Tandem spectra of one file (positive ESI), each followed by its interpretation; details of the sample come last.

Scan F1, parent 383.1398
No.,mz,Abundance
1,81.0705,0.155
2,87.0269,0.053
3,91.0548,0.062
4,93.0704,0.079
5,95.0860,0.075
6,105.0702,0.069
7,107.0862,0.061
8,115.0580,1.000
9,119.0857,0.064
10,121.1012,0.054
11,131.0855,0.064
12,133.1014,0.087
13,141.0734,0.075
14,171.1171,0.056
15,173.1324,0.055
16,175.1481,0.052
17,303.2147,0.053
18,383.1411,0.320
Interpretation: By mass alone: 173.1324 C13H17+, 171.1171 C13H15+, 131.0855 C10H11+, 119.0857 C9H11+, 107.0862 C8H11+, 105.0702 C8H9+, 95.0860 C7H11+, 93.0704 C7H9+, 91.0548 C7H7+, 81.0705 C6H9+. RT = 523 s

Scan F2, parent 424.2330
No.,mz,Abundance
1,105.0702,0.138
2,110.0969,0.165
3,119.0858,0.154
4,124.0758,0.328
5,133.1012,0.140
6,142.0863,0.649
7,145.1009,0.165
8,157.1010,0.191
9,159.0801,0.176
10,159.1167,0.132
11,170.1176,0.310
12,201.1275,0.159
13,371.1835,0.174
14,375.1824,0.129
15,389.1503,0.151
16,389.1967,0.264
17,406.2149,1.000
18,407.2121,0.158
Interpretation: Ion formula probably C22H34NO7+. RT = 514 s.
Fragment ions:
- 105.0702: C8H9+
- 119.0858: C9H11+
- 159.0801: C11H11O+
- 170.1176: C9H16NO2+
- 201.1275: C14H17O+
- 389.1967: C22H29O6+ loss of H2O + NH3

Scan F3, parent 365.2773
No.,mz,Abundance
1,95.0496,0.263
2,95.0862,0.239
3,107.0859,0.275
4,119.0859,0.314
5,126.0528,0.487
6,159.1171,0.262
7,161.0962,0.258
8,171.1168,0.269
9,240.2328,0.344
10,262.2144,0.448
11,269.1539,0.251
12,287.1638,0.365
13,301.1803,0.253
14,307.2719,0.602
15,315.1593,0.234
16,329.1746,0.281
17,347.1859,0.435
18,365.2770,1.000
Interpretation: [M+Na]+ of C19H38N2O3; probably Lauramidopropyl betaine, CCCCCCCCCCCC(=O)NCCC[N+](C)(C)CC(=O)[O-] or a near isomer. RT = 515 s.
Fragment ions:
- 95.0496: C6H7O+
- 95.0862: C7H11+
- 107.0859: C8H11+
- 119.0859: C9H11+
- 126.0528: C4H9NNaO2+
- 171.1168: C13H15+
- 240.2328: C15H30NO+
- 262.2144: C15H29NNaO+
- 307.2719: C17H36N2NaO+ loss of C2H2O2
- 365.2770: C19H38N2NaO3+ precursor
Chance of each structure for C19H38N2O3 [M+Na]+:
- 0.76 Lauramidopropyl betaine, CCCCCCCCCCCC(=O)NCCC[N+](C)(C)CC(=O)[O-]
- 0.24 not listed

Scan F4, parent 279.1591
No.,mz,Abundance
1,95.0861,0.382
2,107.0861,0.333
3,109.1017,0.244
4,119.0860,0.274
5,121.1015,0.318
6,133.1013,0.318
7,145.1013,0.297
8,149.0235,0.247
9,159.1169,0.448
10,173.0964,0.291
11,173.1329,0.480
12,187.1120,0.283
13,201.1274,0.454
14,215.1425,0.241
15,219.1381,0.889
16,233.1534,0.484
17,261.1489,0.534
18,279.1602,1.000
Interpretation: Likely formula C16H22O4 ([M+H]+, ion C16H23O4+). RT = 531 s.
Fragment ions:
- 95.0861: C7H11+
- 107.0861: C8H11+
- 109.1017: C8H13+
- 119.0860: C9H11+
- 149.0235: C8H5O3+
- 173.1329: C13H17+
- 187.1120: C13H15O+ loss of C3H8O3
- 201.1274: C14H17O+ loss of C2H6O3
- 219.1381: C14H19O2+ loss of C2H4O2
- 233.1534: C15H21O2+ loss of CH2O2
- 261.1489: C16H21O3+ loss of H2O
- 279.1602: C16H23O4+ precursor

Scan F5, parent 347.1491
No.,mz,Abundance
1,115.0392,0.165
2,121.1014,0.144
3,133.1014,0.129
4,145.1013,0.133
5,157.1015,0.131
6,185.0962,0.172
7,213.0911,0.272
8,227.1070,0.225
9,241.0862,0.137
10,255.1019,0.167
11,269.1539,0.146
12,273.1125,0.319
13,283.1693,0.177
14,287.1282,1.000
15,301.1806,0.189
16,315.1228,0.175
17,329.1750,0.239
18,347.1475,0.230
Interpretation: Ion formula probably C19H23O6+. A better scan would help confirm this. RT = 528 s.
Fragment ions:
- 115.0392: C5H7O3+
- 185.0962: C13H13O+
- 213.0911: C14H13O2+
- 227.1070: C15H15O2+
- 241.0862: C15H13O3+
- 255.1019: C16H15O3+ loss of C3H8O3
- 269.1539: C18H21O2+ loss of CH2O4
- 273.1125: C16H17O4+ loss of C3H6O2
- 287.1282: C17H19O4+ loss of C2H4O2
- 315.1228: C18H19O5+ loss of CH4O
- 347.1475: C19H23O6+ precursor

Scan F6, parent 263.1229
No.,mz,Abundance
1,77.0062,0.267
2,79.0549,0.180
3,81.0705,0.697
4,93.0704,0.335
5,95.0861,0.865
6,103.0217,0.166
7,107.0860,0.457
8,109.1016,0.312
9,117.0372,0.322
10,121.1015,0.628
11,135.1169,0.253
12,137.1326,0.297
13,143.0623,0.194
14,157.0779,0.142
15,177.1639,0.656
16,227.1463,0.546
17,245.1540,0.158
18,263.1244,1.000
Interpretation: Ion formula probably C13H24ClOS+. RT = 529 s.
Fragment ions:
- 77.0062: C2H5OS+
- 79.0549: C6H7+
- 81.0705: C6H9+
- 93.0704: C7H9+
- 95.0861: C7H11+
- 103.0217: C4H7OS+
- 107.0860: C8H11+
- 109.1016: C8H13+
- 117.0372: C5H9OS+
- 135.1169: C10H15+
- 137.1326: C10H17+
- 143.0623: C8H12Cl+
- 157.0779: C9H14Cl+
- 177.1639: C13H21+ loss of H3ClOS
- 227.1463: C13H23OS+ loss of HCl
- 263.1244: C13H24ClOS+ precursor

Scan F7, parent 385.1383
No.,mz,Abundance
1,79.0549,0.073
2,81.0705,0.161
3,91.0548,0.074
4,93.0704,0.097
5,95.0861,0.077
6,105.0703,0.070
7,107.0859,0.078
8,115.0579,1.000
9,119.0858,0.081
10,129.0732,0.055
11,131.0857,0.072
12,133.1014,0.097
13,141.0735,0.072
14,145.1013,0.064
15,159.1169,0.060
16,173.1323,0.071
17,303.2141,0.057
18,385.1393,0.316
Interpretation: Candidate ion formulas, none certain: C23H26ClOS+ (88% of fragment height). By mass alone: 131.0857 C10H11+, 119.0858 C9H11+, 107.0859 C8H11+, 105.0703 C8H9+, 95.0861 C7H11+, 93.0704 C7H9+, 91.0548 C7H7+, 81.0705 C6H9+, 79.0549 C6H7+. RT = 520 s

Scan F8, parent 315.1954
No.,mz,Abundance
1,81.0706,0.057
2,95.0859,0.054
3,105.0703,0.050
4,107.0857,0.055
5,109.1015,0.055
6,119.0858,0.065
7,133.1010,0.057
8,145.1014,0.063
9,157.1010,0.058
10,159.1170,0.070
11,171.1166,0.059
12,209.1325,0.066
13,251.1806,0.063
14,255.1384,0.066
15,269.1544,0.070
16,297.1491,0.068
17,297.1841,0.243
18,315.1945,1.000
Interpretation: Ion formula C20H27O3+; adduct and structure open. RT = 527 s.
Fragment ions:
- 81.0706: C6H9+
- 95.0859: C7H11+
- 105.0703: C8H9+
- 107.0857: C8H11+
- 109.1015: C8H13+
- 119.0858: C9H11+
- 171.1166: C13H15+
- 209.1325: C16H17+
- 251.1806: C19H23+ loss of CH2O2 + H2O
- 255.1384: C17H19O2+ loss of C3H8O
- 269.1544: C18H21O2+ loss of C2H6O
- 315.1945: C20H27O3+ precursor

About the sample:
Source given for the study: environmental samples
Mass spectrometer: Q Exactive
Preparation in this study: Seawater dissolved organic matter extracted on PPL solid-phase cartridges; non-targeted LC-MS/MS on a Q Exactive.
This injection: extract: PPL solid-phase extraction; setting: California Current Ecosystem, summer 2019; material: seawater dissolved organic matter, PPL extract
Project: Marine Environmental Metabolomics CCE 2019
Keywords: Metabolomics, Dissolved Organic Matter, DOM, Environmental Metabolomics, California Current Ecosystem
